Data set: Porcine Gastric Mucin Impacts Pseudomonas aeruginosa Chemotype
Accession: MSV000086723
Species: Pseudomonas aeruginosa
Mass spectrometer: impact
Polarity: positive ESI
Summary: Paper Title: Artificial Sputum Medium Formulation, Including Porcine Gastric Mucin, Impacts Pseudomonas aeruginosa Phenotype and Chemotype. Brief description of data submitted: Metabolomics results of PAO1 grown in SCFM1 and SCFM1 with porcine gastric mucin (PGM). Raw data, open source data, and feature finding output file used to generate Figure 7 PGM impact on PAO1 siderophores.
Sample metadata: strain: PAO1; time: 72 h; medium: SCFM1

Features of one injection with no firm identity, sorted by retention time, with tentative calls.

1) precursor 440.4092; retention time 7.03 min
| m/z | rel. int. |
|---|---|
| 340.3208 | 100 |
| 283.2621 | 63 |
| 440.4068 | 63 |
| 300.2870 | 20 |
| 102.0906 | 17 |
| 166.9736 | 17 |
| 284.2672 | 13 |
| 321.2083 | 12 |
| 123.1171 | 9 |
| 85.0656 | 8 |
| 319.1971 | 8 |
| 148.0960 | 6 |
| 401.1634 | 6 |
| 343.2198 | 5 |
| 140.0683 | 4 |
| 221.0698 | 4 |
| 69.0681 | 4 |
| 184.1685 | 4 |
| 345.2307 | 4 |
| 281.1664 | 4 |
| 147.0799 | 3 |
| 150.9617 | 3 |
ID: Likely formula C27H53NO3 ([M+H]+, ion C27H54NO3+). Confidence 0.80.
Candidates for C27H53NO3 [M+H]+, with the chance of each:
  CCCCCCCCCCCCCCCC(=O)OCCN1C(C)(C)CC(O)CC1(C)C (in silico) 22%
  none of these 78%
Peak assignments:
  m/z 85.0656 C5H9O+
  m/z 102.0906 C5H12NO+
  m/z 123.1171 C9H15+
  m/z 148.0960 C6H14NO3+
  m/z 283.2621 C18H35O2+
  m/z 300.2870 C18H38NO2+
  m/z 340.3208 C21H42NO2+
  m/z 440.4068 precursor

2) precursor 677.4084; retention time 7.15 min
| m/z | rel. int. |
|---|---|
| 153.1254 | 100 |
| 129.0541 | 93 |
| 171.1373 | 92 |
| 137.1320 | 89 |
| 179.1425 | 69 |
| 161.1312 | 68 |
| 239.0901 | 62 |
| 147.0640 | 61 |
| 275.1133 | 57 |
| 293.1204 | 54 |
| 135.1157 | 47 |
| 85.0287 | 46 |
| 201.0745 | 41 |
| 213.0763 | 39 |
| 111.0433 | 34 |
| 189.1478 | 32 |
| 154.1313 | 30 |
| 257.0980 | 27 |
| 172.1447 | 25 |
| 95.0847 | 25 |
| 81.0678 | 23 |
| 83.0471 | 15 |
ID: Tentative composition C34H61O13+. Confidence 0.81.
Peak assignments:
  m/z 85.0287 C4H5O2+
  m/z 95.0847 C7H11+
  m/z 111.0433 C6H7O2+
  m/z 129.0541 C6H9O3+
  m/z 135.1157 C10H15+
  m/z 137.1320 C10H17+
  m/z 147.0640 C6H11O4+
  m/z 161.1312 C12H17+
  m/z 171.1373 C10H19O2+
  m/z 179.1425 C12H19O+
  m/z 189.1478 C10H21O3+
  m/z 201.0745 C9H13O5+
  m/z 213.0763 C10H13O5+
  m/z 239.0901 C12H15O5+
  m/z 275.1133 C12H19O7+
  m/z 293.1204 C12H21O8+

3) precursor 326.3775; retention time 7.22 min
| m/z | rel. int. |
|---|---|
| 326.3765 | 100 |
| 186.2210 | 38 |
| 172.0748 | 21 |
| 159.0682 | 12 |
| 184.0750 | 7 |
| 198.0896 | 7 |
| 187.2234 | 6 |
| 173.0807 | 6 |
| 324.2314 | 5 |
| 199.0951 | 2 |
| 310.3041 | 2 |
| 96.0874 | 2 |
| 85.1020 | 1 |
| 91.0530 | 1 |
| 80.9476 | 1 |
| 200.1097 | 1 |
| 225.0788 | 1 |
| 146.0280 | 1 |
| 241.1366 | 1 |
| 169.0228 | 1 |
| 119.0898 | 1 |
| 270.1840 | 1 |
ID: Didecyl-dimethylammonium, CCCCCCCCCC[N+](C)(C)CCCCCCCCCC or a close isomer (C22H48N, [M]+).

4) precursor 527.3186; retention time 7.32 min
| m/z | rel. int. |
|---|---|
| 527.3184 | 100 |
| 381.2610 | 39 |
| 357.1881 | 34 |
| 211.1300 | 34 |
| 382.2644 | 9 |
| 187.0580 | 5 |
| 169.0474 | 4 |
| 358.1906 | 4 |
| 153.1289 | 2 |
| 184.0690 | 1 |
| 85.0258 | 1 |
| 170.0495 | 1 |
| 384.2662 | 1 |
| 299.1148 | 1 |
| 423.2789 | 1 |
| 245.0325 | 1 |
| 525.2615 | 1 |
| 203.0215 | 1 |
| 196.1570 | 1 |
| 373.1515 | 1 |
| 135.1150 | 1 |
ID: Likely Rha-C10-C10, CCCCCCCC(CC(=O)O)OC(=O)CC(CCCCCCC)OC1OC(C)C(O)C(O)C1O or a close isomer (C26H48O9, [M+Na]+). Confidence 0.81.
Candidates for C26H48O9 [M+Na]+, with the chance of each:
  Rha-C10-C10, CCCCCCCC(CC(=O)O)OC(=O)CC(CCCCCCC)OC1OC(C)C(O)C(O)C1O 81%
  none of these 19%
Peak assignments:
  m/z 169.0474 C6H10NaO4+
  m/z 211.1300 C10H20NaO3+
  m/z 527.3184 precursor

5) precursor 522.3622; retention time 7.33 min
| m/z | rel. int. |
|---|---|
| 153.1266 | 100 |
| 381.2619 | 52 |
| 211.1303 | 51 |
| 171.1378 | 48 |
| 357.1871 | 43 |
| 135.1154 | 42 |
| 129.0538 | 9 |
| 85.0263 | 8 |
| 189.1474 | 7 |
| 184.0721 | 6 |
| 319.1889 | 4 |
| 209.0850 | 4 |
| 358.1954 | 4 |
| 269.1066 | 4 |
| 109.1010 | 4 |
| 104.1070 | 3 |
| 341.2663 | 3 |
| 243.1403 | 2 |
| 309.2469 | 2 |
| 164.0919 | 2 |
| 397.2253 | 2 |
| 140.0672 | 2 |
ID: [M+NH4]+ of C26H48O9; a weak lead is Rha-C10-C10, CCCCCCCC(CC(=O)O)OC(=O)CC(CCCCCCC)OC1OC(C)C(O)C(O)C1O or something close to it. Confidence 0.66.
Candidates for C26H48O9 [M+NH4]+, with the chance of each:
  Rha-C10-C10, CCCCCCCC(CC(=O)O)OC(=O)CC(CCCCCCC)OC1OC(C)C(O)C(O)C1O 66%
  CCCCCCCCC(OC(=O)CC(CCCCCCC)OC1OC(C)C(O)C(O)C1O)C(=O)O 4%
  none of these 30%
Peak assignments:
  m/z 129.0538 C6H9O3+
  m/z 135.1154 C10H15+
  m/z 153.1266 C10H17O+
  m/z 171.1378 C10H19O2+
  m/z 189.1474 C10H21O3+

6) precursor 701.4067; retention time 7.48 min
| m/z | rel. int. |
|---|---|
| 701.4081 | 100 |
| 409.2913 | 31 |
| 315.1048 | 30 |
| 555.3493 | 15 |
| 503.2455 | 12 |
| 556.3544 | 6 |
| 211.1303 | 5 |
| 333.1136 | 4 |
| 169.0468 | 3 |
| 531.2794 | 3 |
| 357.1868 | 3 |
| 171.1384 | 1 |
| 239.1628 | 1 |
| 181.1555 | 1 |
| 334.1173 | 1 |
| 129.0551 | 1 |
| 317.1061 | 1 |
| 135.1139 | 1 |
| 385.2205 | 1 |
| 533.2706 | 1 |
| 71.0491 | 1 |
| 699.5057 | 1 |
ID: [M+Na]+ of C34H62O13; a weak lead is CCCCCCCCCC(CC(=O)O)OC(=O)CC(CCCCCCC)OC1OC(C)C(O)C(O)C1OC1OC(C)C(O)C(O)C1O or something close to it. Confidence 0.52.
Candidates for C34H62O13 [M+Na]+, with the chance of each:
  CCCCCCCCCC(CC(=O)O)OC(=O)CC(CCCCCCC)OC1OC(C)C(O)C(O)C1OC1OC(C)C(O)C(O)C1O 38%
  none of these 62%
Peak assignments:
  m/z 169.0468 C6H10NaO4+
  m/z 211.1303 C10H20NaO3+
  m/z 333.1136 C12H22NaO9+
  m/z 555.3493 C28H52NaO9+
  m/z 701.4081 precursor

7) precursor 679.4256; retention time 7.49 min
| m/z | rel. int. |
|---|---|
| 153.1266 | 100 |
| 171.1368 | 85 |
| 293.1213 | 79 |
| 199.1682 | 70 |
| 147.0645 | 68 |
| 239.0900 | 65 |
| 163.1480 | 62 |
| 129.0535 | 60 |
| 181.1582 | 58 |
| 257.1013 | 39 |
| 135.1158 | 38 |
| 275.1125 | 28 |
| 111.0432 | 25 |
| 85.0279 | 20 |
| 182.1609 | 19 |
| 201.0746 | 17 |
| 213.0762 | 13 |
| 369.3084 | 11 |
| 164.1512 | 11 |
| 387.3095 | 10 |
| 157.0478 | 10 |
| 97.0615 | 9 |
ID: [M+H]+ of C34H62O13; a weak lead is CCCCCCCCCC(CC(=O)OC(CCCCCCC)CC(=O)O)OC1OC(C)C(O)C(O)C1OC1OC(C)C(O)C(O)C1O or something close to it. Confidence 0.52.
Candidates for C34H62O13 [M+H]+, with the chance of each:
  CCCCCCCCCC(CC(=O)OC(CCCCCCC)CC(=O)O)OC1OC(C)C(O)C(O)C1OC1OC(C)C(O)C(O)C1O 18%
  CCCCCCCCCC(CC(=O)O)OC(=O)CC(CCCCCCC)OC1OC(C)C(O)C(O)C1OC1OC(C)C(O)C(O)C1O 14%
  none of these 68%
Peak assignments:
  m/z 85.0279 C4H5O2+
  m/z 111.0432 C6H7O2+
  m/z 129.0535 C6H9O3+
  m/z 135.1158 C10H15+
  m/z 147.0645 C6H11O4+
  m/z 153.1266 C10H17O+
  m/z 157.0478 C7H9O4+
  m/z 163.1480 C12H19+
  m/z 171.1368 C10H19O2+
  m/z 181.1582 C12H21O+
  m/z 199.1682 C12H23O2+
  m/z 201.0746 C9H13O5+
  m/z 213.0762 C10H13O5+
  m/z 239.0900 C12H15O5+
  m/z 257.1013 C12H17O6+
  m/z 275.1125 C12H19O7+
  m/z 293.1213 C12H21O8+
  m/z 387.3095 C22H43O5+

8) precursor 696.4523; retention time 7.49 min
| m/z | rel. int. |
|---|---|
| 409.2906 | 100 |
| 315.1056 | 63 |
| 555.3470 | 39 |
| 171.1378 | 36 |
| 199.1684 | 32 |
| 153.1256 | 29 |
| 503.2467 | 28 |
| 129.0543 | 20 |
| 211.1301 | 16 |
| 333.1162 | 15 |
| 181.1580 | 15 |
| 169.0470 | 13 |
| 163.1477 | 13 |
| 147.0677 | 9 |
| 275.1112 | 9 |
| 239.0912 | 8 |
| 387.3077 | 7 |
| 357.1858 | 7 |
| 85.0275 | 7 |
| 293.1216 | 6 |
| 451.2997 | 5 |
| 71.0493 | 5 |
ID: The ion is C34H66NO13+. Another ion of the same compound would help confirm this.

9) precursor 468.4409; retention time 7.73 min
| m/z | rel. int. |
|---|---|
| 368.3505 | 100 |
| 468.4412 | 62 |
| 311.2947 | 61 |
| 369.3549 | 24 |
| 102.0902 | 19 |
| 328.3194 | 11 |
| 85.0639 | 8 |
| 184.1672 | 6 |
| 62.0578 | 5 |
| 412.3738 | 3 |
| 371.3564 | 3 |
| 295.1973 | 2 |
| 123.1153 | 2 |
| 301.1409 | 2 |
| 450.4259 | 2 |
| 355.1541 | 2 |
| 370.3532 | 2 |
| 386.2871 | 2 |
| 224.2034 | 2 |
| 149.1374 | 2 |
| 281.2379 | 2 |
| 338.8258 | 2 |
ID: [M+H]+ of C29H57NO3; a weak lead is CCCCCCCCCCCCCCCCCC(=O)OCCN1C(C)(C)CC(O)CC1(C)C or something close to it. Confidence 0.60.
Candidates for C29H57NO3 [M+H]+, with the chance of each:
  CCCCCCCCCCCCCCCCCC(=O)OCCN1C(C)(C)CC(O)CC1(C)C 60%
  none of these 40%
Peak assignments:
  m/z 85.0639 C5H9O+
  m/z 102.0902 C5H12NO+
  m/z 311.2947 C20H39O2+
  m/z 328.3194 C20H42NO2+
  m/z 368.3505 C23H46NO2+
  m/z 468.4412 precursor

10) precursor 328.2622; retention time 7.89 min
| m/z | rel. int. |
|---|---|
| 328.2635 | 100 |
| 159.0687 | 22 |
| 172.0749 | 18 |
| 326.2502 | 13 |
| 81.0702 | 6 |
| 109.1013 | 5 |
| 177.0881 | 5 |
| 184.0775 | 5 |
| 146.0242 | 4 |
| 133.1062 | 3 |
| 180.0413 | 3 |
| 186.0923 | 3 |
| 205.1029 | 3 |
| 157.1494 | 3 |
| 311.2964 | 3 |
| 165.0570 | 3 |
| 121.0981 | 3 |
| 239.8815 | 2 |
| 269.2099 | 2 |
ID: Tentative composition C22H34NO+.

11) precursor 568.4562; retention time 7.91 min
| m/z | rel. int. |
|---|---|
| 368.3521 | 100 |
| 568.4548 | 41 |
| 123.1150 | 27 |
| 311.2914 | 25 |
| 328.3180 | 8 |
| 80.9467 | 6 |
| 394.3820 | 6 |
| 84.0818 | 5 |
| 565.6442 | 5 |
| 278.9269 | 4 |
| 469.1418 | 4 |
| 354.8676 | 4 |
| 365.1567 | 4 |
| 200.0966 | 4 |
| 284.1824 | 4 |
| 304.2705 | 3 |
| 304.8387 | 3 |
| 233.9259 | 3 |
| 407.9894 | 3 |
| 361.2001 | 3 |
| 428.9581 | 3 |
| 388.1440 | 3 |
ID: Likely formula C33H61NO6 ([M+H]+, ion C33H62NO6+). This scan alone may not settle the call. Confidence 0.91.
Candidates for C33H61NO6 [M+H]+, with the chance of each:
  CCCCCCCCCCCCCCCCCC(=O)OCCN1C(C)(C)CC(OC(=O)CCC(=O)O)CC1(C)C (in silico) 20%
  none of these 80%
Peak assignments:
  m/z 311.2914 C20H39O2+
  m/z 328.3180 C20H42NO2+
  m/z 368.3521 C23H46NO2+
  m/z 568.4548 precursor

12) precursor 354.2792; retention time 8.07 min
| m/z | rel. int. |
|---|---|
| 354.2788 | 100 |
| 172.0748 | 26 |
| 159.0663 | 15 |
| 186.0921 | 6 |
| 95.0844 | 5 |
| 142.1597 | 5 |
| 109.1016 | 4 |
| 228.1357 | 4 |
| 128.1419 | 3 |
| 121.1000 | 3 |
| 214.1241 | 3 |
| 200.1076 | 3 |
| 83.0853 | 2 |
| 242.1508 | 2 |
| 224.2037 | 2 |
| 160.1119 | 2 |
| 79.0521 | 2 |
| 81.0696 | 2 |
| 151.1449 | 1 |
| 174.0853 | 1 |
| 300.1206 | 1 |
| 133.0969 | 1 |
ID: Likely formula C24H35NO ([M+H]+, ion C24H36NO+). This scan alone may not settle the call. Confidence 0.77.
Peak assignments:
  m/z 81.0696 C6H9+
  m/z 83.0853 C6H11+
  m/z 95.0844 C7H11+
  m/z 109.1016 C8H13+
  m/z 121.1000 C9H13+
  m/z 128.1419 C8H18N+
  m/z 142.1597 C9H20N+
  m/z 159.0663 C10H9NO+•
  m/z 160.1119 C11H14N+
  m/z 172.0748 C11H10NO+
  m/z 200.1076 C13H14NO+
  m/z 354.2788 precursor

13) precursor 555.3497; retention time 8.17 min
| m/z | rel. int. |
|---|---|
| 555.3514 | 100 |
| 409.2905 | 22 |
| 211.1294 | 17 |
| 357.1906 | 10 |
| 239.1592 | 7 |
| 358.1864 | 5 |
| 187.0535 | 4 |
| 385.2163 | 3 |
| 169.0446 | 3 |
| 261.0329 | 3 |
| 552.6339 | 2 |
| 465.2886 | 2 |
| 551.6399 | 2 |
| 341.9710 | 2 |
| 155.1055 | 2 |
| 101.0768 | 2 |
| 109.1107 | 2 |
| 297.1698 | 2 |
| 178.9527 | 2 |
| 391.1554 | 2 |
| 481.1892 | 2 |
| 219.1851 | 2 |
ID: [M+Na]+ of C28H52O9; a weak lead is CCCCCCCCCC(CC(=O)O)OC(=O)CC(CCCCCCC)OC1OC(C)C(O)C(O)C1O or something close to it. Confidence 0.51.
Candidates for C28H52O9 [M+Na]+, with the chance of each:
  CCCCCCCCCC(CC(=O)O)OC(=O)CC(CCCCCCC)OC1OC(C)C(O)C(O)C1O 40%
  CCCCCCCCCC(CC(=O)OC(CCCCCCC)CC(=O)O)OC1OC(C)C(O)C(O)C1O 15%
  none of these 45%
Peak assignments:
  m/z 155.1055 C9H15O2+
  m/z 211.1294 C10H20NaO3+
  m/z 239.1592 C12H24NaO3+
  m/z 297.1698 C16H25O5+
  m/z 357.1906 C18H29O7+
  m/z 385.2163 C18H34NaO7+
  m/z 409.2905 C22H42NaO5+
  m/z 555.3514 precursor

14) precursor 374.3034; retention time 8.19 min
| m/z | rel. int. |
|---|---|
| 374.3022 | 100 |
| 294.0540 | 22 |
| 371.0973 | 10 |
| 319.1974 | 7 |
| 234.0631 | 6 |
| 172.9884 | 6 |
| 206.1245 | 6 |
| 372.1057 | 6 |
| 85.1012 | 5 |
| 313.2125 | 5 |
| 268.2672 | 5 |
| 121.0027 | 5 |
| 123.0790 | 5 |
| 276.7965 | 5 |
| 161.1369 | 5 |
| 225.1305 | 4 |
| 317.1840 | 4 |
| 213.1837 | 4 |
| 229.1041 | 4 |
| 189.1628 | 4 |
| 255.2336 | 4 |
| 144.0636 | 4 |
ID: The ion is C22H41NNaO2+. Another ion of the same compound would help confirm this.

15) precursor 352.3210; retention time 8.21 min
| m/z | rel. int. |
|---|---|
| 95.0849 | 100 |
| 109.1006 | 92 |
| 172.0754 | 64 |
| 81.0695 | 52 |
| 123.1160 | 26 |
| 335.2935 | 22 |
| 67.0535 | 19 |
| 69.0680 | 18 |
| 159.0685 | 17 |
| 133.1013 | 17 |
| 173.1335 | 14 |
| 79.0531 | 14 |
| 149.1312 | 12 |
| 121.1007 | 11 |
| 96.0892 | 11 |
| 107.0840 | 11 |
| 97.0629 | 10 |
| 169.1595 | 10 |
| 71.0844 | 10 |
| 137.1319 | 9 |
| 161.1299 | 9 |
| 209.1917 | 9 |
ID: A weak lead: FA 22:3, C22H38O2, [M+NH4]+. Confidence 0.52.
Peak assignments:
  m/z 67.0535 C5H7+
  m/z 71.0844 C5H11+
  m/z 79.0531 C6H7+
  m/z 81.0695 C6H9+
  m/z 95.0849 C7H11+
  m/z 107.0840 C8H11+
  m/z 109.1006 C8H13+
  m/z 121.1007 C9H13+
  m/z 123.1160 C9H15+
  m/z 133.1013 C10H13+
  m/z 137.1319 C10H17+
  m/z 149.1312 C11H17+
  m/z 335.2935 C22H39O2+ (loss of NH3)

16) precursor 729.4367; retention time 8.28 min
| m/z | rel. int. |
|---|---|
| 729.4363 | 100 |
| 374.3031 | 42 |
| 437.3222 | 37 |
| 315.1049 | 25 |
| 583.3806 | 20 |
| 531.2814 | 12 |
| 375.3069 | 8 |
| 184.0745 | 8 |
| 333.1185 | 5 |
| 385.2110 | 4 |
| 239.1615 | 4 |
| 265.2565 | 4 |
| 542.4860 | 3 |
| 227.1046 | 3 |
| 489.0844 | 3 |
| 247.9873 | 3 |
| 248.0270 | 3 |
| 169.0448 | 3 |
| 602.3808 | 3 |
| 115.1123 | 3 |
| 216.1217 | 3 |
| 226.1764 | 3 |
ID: Likely formula C36H66O13 ([M+Na]+, ion C36H66NaO13+). This scan alone may not settle the call. Confidence 0.79.
Candidates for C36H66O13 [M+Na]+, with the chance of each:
  CCCCCCCCCC(CC(=O)O)OC(=O)CC(CCCCCCCCC)OC1OC(C)C(O)C(O)C1OC1OC(C)C(O)C(O)C1O 35%
  none of these 65%
Peak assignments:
  m/z 115.1123 C7H15O+
  m/z 333.1185 C14H21O9+
  m/z 531.2814 C26H43O11+
  m/z 583.3806 C30H56NaO9+
  m/z 729.4363 precursor

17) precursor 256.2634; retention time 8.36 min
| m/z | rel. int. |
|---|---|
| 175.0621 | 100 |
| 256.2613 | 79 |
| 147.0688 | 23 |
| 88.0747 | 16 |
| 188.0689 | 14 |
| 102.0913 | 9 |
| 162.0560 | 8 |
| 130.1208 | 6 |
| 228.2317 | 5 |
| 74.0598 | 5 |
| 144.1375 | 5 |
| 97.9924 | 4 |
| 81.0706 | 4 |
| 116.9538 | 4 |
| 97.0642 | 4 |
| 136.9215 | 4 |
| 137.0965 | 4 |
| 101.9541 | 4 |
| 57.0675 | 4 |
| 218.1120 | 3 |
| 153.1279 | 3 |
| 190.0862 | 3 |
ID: The ion is C16H34NO+. This scan alone may not settle the call. Some main peaks are unassigned, so the spectrum may be mixed.

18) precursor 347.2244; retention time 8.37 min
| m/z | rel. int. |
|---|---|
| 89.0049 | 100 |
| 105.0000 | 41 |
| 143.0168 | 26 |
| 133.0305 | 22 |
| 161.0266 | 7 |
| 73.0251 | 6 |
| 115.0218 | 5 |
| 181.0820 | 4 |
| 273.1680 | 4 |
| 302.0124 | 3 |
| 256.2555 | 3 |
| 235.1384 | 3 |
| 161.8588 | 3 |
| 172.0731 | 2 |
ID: [M+H]+ of C18H34O4S; a weak lead is 3-(3-dodecoxy-3-oxopropyl)sulfanylpropanoic acid, CCCCCCCCCCCCOC(=O)CCSCCC(=O)O or something close to it. Confidence 0.56.
Candidates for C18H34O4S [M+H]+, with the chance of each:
  3-(3-dodecoxy-3-oxopropyl)sulfanylpropanoic acid, CCCCCCCCCCCCOC(=O)CCSCCC(=O)O 56%
  none of these 44%
Peak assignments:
  m/z 89.0049 C3H5OS+
  m/z 105.0000 C3H5O2S+
  m/z 115.0218 C5H7OS+
  m/z 133.0305 C5H9O2S+
  m/z 143.0168 C6H7O2S+
  m/z 161.0266 C6H9O3S+

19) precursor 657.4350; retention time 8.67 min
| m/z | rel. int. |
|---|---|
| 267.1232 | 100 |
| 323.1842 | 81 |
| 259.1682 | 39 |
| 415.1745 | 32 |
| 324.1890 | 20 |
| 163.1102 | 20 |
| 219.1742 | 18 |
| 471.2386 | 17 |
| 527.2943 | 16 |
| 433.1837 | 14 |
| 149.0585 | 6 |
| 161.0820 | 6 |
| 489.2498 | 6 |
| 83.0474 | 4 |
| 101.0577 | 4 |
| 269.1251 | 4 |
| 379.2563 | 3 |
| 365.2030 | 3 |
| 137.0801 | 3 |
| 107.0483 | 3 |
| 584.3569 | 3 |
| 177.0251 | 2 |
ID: Tentatively CC(C)(C)c1cc(CCC(=O)OCC(CO)(CO)COC(=O)CCc2cc(C(C)(C)C)c(O)c(C(C)(C)C)c2)cc(C(C)(C)C)c1O (C39H60O8, [M+H]+). Likely class: Benzene and substituted derivatives. Confidence 0.62.
Candidates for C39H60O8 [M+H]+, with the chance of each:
  CC(C)(C)c1cc(CCC(=O)OCC(CO)(CO)COC(=O)CCc2cc(C(C)(C)C)c(O)c(C(C)(C)C)c2)cc(C(C)(C)C)c1O 62%
  CC(C)(C)c1cc(CCC(=O)OCC(C)(COC(=O)CCc2cc(C(C)(C)C)c(O)c(C(C)(C)C)c2)C(O)O)cc(C(C)(C)C)c1O 7%
  none of these 31%
Peak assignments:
  m/z 149.0585 C9H9O2+
  m/z 163.1102 C11H15O+
  m/z 219.1742 C15H23O+
  m/z 259.1682 C17H23O2+
  m/z 267.1232 C14H19O5+
  m/z 323.1842 C18H27O5+
  m/z 415.1745 C23H27O7+
  m/z 433.1837 C23H29O8+
  m/z 471.2386 C27H35O7+
  m/z 489.2498 C27H37O8+

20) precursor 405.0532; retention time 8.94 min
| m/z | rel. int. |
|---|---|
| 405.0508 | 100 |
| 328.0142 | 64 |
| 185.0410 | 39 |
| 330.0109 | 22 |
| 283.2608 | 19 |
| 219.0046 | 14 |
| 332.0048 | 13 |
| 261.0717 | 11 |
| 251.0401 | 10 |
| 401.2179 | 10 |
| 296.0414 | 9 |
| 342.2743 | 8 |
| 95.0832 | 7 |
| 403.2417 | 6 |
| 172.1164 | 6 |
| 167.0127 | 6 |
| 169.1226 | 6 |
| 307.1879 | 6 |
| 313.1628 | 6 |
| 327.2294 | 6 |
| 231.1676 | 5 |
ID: Likely formula C24H18ClS2 ([M]+, ion C24H18ClS2+). Confidence 0.84.
Candidates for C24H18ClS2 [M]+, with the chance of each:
  Clc1ccc(Sc2ccc([S+](c3ccccc3)c3ccccc3)cc2)cc1 (in silico) 18%
  (4-chlorophenyl)-phenyl-(4-phenylsulfanylphenyl)sulfanium, Clc1ccc([S+](c2ccccc2)c2ccc(Sc3ccccc3)cc2)cc1 8%
  none of these 74%
Peak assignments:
  m/z 185.0410 C12H9S+
  m/z 261.0717 C18H13S+
  m/z 296.0414 C18H13ClS+•
  m/z 328.0142 C18H13ClS2+•
  m/z 405.0508 precursor

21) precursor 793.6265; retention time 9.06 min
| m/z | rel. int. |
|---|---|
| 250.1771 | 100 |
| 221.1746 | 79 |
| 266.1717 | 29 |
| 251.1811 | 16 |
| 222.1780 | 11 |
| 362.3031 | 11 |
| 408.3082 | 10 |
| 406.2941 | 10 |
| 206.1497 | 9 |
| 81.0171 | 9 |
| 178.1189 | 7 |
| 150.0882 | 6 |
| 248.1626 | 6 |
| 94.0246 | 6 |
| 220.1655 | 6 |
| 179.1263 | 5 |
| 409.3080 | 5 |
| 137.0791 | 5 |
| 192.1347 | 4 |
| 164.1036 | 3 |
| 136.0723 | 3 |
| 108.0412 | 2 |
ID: Tentative composition C44H86N2NaO8+. Another ion of the same compound would help confirm this. Confidence 0.56.
Peak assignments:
  m/z 81.0171 CH5O4+
  m/z 150.0882 C7H13NNaO+
  m/z 178.1189 C9H17NNaO+
  m/z 179.1263 C8H19O4+
  m/z 192.1347 C10H19NNaO+
  m/z 206.1497 C11H21NNaO+
  m/z 220.1655 C12H23NNaO+
  m/z 221.1746 C11H25O4+
  m/z 250.1771 C13H25NNaO2+
  m/z 266.1717 C13H25NNaO3+

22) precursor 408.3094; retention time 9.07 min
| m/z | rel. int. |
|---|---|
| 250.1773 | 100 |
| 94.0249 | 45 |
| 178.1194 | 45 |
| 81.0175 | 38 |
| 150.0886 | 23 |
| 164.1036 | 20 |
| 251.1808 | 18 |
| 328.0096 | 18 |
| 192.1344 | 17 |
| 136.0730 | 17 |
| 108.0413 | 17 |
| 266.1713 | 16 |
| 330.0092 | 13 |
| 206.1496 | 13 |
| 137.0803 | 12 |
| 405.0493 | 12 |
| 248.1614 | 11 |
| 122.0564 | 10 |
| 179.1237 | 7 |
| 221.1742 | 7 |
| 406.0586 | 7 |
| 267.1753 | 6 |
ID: Likely formula C22H43NO4 ([M+Na]+, ion C22H43NNaO4+). This scan alone may not settle the call. Confidence 0.70.
Peak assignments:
  m/z 81.0175 CH5O4+
  m/z 94.0249 C3H5NNaO+
  m/z 108.0413 C4H7NNaO+
  m/z 122.0564 C5H9NNaO+
  m/z 136.0730 C6H11NNaO+
  m/z 137.0803 C5H13O4+
  m/z 150.0886 C7H13NNaO+
  m/z 164.1036 C8H15NNaO+
  m/z 178.1194 C9H17NNaO+
  m/z 192.1344 C10H19NNaO+
  m/z 206.1496 C11H21NNaO+
  m/z 221.1742 C11H25O4+
  m/z 248.1614 C13H23NNaO2+
  m/z 250.1773 C13H25NNaO2+
  m/z 266.1713 C13H25NNaO3+
